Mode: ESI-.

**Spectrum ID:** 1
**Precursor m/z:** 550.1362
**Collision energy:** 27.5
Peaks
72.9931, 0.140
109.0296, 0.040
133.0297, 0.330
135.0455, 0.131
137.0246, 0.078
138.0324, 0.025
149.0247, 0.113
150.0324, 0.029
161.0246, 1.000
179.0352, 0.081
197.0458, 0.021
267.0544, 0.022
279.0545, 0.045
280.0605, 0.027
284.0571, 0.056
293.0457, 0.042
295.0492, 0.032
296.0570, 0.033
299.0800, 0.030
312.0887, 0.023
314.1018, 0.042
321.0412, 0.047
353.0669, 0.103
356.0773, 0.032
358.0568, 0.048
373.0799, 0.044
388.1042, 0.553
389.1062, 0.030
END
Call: Best ion formula, uncertain: C28H24NO11-. Estimated probability 0.63.
Assigned peaks: 72.9931 C2HO3-; 109.0296 C6H5O2-; 133.0297 C8H5O2-; 135.0455 C8H7O2-; 137.0246 C7H5O3-; 149.0247 C8H5O3-; 161.0246 C9H5O3-; 179.0352 C9H7O4-; 284.0571 C15H10NO5-; 293.0457 C17H9O5-; 353.0669 C19H13O7-; 358.0568 C17H12NO8-; 388.1042 C19H18NO8-

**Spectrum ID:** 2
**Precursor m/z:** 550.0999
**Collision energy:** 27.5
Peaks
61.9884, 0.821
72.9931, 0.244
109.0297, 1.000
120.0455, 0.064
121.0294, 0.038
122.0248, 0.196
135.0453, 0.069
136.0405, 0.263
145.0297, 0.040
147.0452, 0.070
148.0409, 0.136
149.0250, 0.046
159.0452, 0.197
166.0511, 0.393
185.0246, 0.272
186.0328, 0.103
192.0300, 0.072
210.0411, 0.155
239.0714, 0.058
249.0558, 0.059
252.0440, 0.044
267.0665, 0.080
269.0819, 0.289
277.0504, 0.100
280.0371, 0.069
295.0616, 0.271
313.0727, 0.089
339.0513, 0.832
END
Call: Formula candidates: C27H20NO12-, score 0.65. Under C27H20NO12-: fragments: 339.0513 C18H11O7-, 313.0727 C17H13O6-, 295.0616 C17H11O5-, 277.0504 C17H9O4-, 269.0819 C16H13O4-, 267.0665 C16H11O4-, 249.0558 C16H9O3-, 239.0714 C15H11O3-, 210.0411 C9H8NO5-, 192.0300 C9H6NO4-, 166.0511 C8H8NO3-, 159.0452 C10H7O2-, 149.0250 C8H5O3-, 148.0409 C8H6NO2-, 147.0452 C9H7O2-, 145.0297 C9H5O2-, 136.0405 C7H6NO2-, 135.0453 C8H7O2-, 122.0248 C6H4NO2-, 120.0455 C7H6NO-, 109.0297 C6H5O2-, 72.9931 C2HO3-.

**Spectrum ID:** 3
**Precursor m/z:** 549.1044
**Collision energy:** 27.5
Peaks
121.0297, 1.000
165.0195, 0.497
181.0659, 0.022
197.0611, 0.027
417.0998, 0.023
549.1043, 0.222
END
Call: Tentatively O=C(O)c1ccc(C(=O)OCCOC(=O)c2ccc(C(=O)OCCOC(=O)c3ccc(C(=O)O)cc3)cc2)cc1 or a related isomer (C28H22O12, [M-H]-). Estimated probability 0.50.
Assigned peaks: 121.0297 C7H5O2-; 165.0195 C8H5O4-; 549.1043 C28H21O12- (precursor)
Structure candidates for C28H22O12 [M-H]-, most likely first: 38% O=C(O)c1ccc(C(=O)OCCOC(=O)c2ccc(C(=O)OCCOC(=O)c3ccc(C(=O)O)cc3)cc2)cc1; 62% not listed
